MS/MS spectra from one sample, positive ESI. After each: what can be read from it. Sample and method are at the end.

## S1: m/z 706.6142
- 706.614 146 = C47H80NO3+ precursor
- 688.611 20
- 671.580 50 = C47H75O2+ loss of H2O + NH3
- 369.353 132 = C27H45+
- 367.337 1000 = C27H43+
ID: Likely the lipid CE 20:4;O (C47H76O3, [M+NH4]+). It comes off at 9.2 min.

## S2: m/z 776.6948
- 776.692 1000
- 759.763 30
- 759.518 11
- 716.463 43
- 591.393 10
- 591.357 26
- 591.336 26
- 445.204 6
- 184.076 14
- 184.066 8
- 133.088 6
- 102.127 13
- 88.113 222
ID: By mass alone: 102.127 C6H16N+, 88.113 C5H14N+. No confident formula. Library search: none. It comes off at 9.8 min.

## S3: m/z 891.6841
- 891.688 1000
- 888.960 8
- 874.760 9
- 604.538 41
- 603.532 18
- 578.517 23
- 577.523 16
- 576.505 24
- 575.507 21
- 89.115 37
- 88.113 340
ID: Tentative composition C55H96KO6+. Another ion of the same compound would help confirm this. It comes off at 10.1 min.

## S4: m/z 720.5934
- 720.591 735 = C47H78NO4+ precursor
- 703.566 56 = C47H75O4+ loss of NH3
- 685.554 60 = C47H73O3+ loss of H2O + NH3
- 579.531 115 = C37H71O4+ loss of C10H7N
- 391.290 10
- 369.353 1000 = C27H45+
- 367.341 10
- 335.222 58 = C20H31O4+
- 317.213 47
- 287.273 15
- 259.243 16
- 257.228 14
- 243.210 22
- 233.226 16
- 229.200 12
- 219.210 15
- 217.194 11
- 215.178 16
- 184.075 14
- 175.149 16
- 161.132 23
- 149.130 15
- 147.116 26
- 135.116 22
ID: Tentatively CCCCCC(O)C=CC1C(=O)C=CC1CC=CCCCC(=O)OC1CCC2(C)C(=CCC3C2CCC2(C)C(C(C)CCCC(C)C)CCC32)C1 or a related isomer (C47H74O4, [M+NH4]+). Class: Steroids and steroid derivatives. It comes off at 9.2 min.
Chance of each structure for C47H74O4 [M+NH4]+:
- CCCCCC(O)C=CC1C(=O)C=CC1CC=CCCCC(=O)OC1CCC2(C)C(=CCC3C2CCC2(C)C(C(C)CCCC(C)C)CCC32)C1: 0.37
- none of these: 0.63

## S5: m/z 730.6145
- 730.608 848 = C49H80NO3+ precursor
- 713.539 14
- 713.464 12
- 712.607 62 = C49H78NO2+ loss of H2O
- 695.577 175 = C49H75O2+ loss of H2O + NH3
- 695.462 11
- 670.661 12
- 369.353 944 = C27H45+
- 367.337 1000 = C27H43+
- 327.233 29
- 287.271 11
- 259.240 14
- 257.228 15
- 247.244 18
- 245.226 11
- 243.213 25
- 241.192 15
- 233.228 13
- 229.195 13
- 215.180 15
- 203.179 15
- 189.162 14
- 184.073 31
- 175.147 14
- 161.132 28
- 159.116 14
- 149.133 11
- 147.116 37
- 145.101 11
- 135.118 20
- 133.100 14
- 102.130 12
- 88.113 21
ID: Likely the lipid CE 22:6;O (C49H76O3, [M+NH4]+). It comes off at 9.2 min.

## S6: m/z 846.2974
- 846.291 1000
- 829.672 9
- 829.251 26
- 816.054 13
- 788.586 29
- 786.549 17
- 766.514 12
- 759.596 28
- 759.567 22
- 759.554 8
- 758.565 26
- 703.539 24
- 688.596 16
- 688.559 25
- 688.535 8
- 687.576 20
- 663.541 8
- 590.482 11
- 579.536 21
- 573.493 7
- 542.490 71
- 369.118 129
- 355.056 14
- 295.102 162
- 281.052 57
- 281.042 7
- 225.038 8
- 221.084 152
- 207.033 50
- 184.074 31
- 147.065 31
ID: Likely siloxane background ion. This scan alone may not settle the call. It comes off at 9.4 min.

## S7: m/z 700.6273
- 700.628 524 = C42H86NO4S+ precursor
- 683.601 1000 = C42H83O4S+ loss of NH3
- 681.417 13
- 665.534 16
- 602.517 30
- 580.565 12
- 431.315 28
- 413.306 237
- 369.353 57
- 161.030 17
- 143.015 144 = C6H7O2S+
- 115.020 14
- 55.021 11
ID: Tentatively octadecyl 3-(3-octadecoxy-3-oxopropyl)sulfanylpropanoate, CCCCCCCCCCCCCCCCCCOC(=O)CCSCCC(=O)OCCCCCCCCCCCCCCCCCC or a related isomer (C42H82O4S, [M+NH4]+). It comes off at 10.0 min.
Chance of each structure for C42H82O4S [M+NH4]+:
- octadecyl 3-(3-octadecoxy-3-oxopropyl)sulfanylpropanoate, CCCCCCCCCCCCCCCCCCOC(=O)CCSCCC(=O)OCCCCCCCCCCCCCCCCCC: 0.52
- CC(C)CCCCCCCCCCCCCCCOC(=O)CCSCCC(=O)OCCCCCCCCCCCCCCCC(C)C: 0.11
- none of these: 0.37

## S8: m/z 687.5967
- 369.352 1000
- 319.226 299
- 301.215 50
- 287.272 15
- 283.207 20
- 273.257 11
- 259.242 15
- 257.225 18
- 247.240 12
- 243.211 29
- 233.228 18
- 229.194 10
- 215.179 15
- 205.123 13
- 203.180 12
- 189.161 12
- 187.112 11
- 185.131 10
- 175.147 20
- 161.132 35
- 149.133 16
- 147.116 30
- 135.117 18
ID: Candidate ion formulas, none certain: C44H79O5+ (97% of fragment height). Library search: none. It comes off at 9.4 min.

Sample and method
Organism or sample type: Rattus norvegicus
Material: plasma
Method: RP LC-QTOF
Strain: high responder to training (HRT)
Sex: Female
Treatment: 8 weeks exercise training
Time: 106 week of age
Title: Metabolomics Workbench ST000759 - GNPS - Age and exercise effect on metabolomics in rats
